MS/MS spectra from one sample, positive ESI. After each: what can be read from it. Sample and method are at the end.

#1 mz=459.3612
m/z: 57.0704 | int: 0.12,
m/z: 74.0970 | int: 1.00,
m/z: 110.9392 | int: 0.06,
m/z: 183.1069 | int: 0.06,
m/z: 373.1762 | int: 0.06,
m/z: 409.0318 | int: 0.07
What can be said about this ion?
Fragments with one fitting formula: 74.0970 C4H12N+, 57.0704 C4H9+. Ranked ion formulas (unconfirmed): C25H51N2O3S+ (score 0.13, explains 57%). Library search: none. Eluted at 11.2 min.

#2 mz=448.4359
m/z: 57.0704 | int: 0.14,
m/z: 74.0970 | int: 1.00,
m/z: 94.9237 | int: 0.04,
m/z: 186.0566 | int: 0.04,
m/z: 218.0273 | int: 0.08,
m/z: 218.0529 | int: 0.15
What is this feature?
Fragments with one fitting formula: 74.0970 C4H12N+, 57.0704 C4H9+. No confident formula. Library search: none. Eluted at 11.2 min.

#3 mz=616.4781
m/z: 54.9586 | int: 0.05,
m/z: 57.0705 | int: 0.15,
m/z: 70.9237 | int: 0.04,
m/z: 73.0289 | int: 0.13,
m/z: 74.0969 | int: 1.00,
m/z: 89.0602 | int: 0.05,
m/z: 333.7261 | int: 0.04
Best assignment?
Ranked ion formulas (unconfirmed): C34H66NO8+ (score 0.65, explains 61%). Top candidate: [M+H]+ of C34H65NO8. Assuming C34H66NO8+: main product ions: 74.0969 C4H12N+, 73.0289 C3H5O2+, 57.0705 C4H9+. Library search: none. Eluted at 11.2 min.

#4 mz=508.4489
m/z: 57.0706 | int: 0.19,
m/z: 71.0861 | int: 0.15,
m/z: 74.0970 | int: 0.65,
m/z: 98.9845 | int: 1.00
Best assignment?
Ranked ion formulas (unconfirmed): C28H63NO4P+ (score 0.79, explains 61%). Assuming C28H63NO4P+: assigned ions: 98.9845 H4O4P+, 74.0970 C4H12N+, 71.0861 C5H11+, 57.0706 C4H9+. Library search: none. Eluted at 12.2 min.

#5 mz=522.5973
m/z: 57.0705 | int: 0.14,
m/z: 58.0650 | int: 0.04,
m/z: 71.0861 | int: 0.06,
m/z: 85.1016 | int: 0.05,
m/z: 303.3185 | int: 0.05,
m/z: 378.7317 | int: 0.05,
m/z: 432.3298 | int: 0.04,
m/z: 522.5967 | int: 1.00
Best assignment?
Likely formula C36H75N ([M+H]+, ion C36H76N+). (p = 0.74). Eluted at 12.5 min.
Possible structures for C36H75N [M+H]+ (probability): N,N-Didodecyl-1-dodecanamine, CCCCCCCCCCCCN(CCCCCCCCCCCC)CCCCCCCCCCCC: 30%; N-methylpentatriacontan-1-amine, CCCCCCCCCCCCCCCCCCCCCCCCCCCCCCCCCCCNC: 15%; hexatriacontan-1-amine, CCCCCCCCCCCCCCCCCCCCCCCCCCCCCCCCCCCCN: 8%; none of these: 47%
Peaks: 522.5967 C36H76N+ (precursor); 85.1016 C6H13+; 71.0861 C5H11+; 58.0650 C3H8N+; 57.0705 C4H9+

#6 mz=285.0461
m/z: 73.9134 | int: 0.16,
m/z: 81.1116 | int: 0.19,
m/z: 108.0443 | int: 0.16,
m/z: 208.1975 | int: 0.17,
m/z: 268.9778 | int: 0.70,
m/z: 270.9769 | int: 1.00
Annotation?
Reads as inorganic or metal-containing ion. (p = 0.65). Eluted at 14.2 min.

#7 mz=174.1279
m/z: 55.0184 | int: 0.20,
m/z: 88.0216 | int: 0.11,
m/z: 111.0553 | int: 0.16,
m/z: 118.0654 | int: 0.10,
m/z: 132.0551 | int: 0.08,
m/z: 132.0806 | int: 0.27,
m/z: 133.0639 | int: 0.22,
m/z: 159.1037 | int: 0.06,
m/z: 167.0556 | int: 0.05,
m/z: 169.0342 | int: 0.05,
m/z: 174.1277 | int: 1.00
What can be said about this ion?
Ion formula probably C12H16N+. The call may need more than this one scan. Eluted at 14.8 min.

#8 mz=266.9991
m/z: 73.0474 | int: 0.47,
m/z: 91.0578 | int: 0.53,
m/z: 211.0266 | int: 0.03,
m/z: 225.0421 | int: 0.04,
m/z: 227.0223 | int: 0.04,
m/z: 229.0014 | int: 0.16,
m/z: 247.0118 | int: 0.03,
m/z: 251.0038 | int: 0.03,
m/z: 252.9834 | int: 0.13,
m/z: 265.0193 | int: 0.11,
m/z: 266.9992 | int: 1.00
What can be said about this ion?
Reads as metal adduct ion. (p = 0.59). Eluted at 15.0 min.

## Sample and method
Source given for the study: environmental samples
Acquired on: Q Exactive HF
Preparation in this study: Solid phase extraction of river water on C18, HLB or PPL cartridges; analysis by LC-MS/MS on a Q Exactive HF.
Run details: extract: HLB solid phase extraction; material: river water dissolved organic matter
Dataset: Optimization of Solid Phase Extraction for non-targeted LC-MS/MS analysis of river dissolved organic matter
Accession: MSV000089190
